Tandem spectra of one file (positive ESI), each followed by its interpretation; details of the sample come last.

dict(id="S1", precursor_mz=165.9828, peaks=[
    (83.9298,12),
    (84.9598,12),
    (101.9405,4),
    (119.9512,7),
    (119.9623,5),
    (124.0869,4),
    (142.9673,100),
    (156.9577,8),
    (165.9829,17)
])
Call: Likely inorganic or metal-containing ion. Estimated probability 0.80. tR 12.0 min.

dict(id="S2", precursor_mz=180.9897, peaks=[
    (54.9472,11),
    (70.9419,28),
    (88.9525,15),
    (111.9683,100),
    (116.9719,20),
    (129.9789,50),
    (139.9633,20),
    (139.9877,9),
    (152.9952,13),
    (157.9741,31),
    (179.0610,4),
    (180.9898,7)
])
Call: Likely inorganic or metal-containing ion. Estimated probability 0.80. tR 11.9 min.

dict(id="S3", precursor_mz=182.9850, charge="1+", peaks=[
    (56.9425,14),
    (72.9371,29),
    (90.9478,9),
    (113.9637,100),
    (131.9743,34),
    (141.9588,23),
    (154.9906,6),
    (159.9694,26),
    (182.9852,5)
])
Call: Likely inorganic or metal-containing ion. Estimated probability 0.80. tR 11.9 min.

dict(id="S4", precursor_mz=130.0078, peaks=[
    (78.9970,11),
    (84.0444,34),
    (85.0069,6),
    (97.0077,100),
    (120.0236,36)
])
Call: Reads as aluminium adduct ion (AlC3H5NO3+). Estimated probability 0.52. tR 11.9 min.

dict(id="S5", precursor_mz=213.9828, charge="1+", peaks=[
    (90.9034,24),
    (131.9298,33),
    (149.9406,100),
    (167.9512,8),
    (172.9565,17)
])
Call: Likely inorganic or metal-containing ion. Estimated probability 0.80. tR 11.9 min.

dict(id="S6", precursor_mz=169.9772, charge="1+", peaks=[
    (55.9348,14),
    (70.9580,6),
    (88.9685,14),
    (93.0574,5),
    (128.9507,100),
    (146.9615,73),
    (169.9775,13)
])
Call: Likely inorganic or metal-containing ion. Estimated probability 0.80. tR 11.9 min.

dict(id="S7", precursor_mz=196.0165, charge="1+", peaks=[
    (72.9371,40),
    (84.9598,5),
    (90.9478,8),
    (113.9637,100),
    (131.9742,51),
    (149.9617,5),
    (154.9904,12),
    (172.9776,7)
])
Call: Likely inorganic or metal-containing ion. Estimated probability 0.80. tR 11.9 min.

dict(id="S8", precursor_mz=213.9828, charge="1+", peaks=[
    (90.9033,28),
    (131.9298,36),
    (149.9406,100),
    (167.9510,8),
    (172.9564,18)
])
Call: Likely inorganic or metal-containing ion. Estimated probability 0.80. tR 11.9 min.

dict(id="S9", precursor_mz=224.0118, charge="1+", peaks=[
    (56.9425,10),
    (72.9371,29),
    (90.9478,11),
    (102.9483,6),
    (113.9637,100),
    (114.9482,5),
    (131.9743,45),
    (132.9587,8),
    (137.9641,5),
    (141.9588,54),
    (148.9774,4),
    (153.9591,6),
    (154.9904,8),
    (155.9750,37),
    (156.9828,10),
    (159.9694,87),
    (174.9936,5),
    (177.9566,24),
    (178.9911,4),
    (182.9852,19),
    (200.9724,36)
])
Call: Likely inorganic or metal-containing ion. Estimated probability 0.80. tR 11.9 min.

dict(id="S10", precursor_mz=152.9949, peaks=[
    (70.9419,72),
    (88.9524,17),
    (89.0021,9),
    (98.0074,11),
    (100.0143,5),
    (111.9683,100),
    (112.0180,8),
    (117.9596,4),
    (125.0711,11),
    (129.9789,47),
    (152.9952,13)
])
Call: Likely inorganic or metal-containing ion. Estimated probability 0.80. tR 11.9 min.

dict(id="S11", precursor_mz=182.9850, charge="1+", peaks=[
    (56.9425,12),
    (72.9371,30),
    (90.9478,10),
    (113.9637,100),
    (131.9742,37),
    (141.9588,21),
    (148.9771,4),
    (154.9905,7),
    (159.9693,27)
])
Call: Likely inorganic or metal-containing ion. Estimated probability 0.80. tR 12.0 min.

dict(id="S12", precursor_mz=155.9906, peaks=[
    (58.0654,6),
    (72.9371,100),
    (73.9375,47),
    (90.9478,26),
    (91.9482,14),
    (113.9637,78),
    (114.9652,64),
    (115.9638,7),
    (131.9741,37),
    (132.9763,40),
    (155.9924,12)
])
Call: Likely inorganic or metal-containing ion. Estimated probability 0.80. tR 11.9 min.

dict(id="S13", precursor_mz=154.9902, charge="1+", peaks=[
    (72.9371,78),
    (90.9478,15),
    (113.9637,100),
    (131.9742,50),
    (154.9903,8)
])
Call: Likely inorganic or metal-containing ion. Estimated probability 0.80. tR 11.9 min.

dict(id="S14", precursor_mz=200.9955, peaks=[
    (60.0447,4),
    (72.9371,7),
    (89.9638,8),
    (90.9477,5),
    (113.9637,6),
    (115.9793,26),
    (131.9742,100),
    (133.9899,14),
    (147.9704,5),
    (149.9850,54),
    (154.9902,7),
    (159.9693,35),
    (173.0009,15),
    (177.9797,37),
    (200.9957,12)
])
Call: Likely inorganic or metal-containing ion. Estimated probability 0.80. tR 11.9 min.

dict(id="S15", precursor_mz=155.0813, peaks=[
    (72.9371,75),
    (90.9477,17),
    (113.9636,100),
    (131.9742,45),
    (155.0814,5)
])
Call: Composition C7H11N2O2+; not identified further. A better scan would help confirm this. Much of the strong signal is not assigned to this ion. tR 11.9 min.

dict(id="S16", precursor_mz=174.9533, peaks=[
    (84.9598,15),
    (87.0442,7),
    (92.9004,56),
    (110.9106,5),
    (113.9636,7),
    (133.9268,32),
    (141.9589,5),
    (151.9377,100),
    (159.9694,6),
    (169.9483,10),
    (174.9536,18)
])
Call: Likely inorganic or metal-containing ion. Estimated probability 0.80. tR 11.9 min.

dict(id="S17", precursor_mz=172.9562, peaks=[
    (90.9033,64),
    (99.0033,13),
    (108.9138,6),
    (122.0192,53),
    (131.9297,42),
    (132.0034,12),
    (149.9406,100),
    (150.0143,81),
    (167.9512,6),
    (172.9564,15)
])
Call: Likely inorganic or metal-containing ion. A better scan would help confirm this. Estimated probability 0.76. tR 11.9 min.

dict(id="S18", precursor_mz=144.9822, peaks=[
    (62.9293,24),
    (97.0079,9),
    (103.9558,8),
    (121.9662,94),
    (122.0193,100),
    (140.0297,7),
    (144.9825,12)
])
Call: Likely inorganic or metal-containing ion. A better scan would help confirm this. Estimated probability 0.75. tR 11.9 min.

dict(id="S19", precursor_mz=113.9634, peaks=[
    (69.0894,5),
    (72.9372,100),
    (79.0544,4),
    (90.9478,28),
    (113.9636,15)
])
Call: Reads as iron adduct ion (FeC2H4NO+). Estimated probability 0.97. tR 11.9 min.

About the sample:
Source given for the study: community of bacterial strains
Acquired on: Q Exactive Plus
Preparation in this study: Strains grown in marine broth 14 days at 25 C, ethyl acetate extraction, C18 SPE cleanup, Hypersil GOLD C18 column, Q Exactive Plus, positive mode data-dependent MS/MS.
Run details: extract: ethyl acetate; material: bacterial culture ethyl acetate extract; setting: sponge outer cup; method: Q Exactive Plus, C18, positive mode; medium: marine broth
Title: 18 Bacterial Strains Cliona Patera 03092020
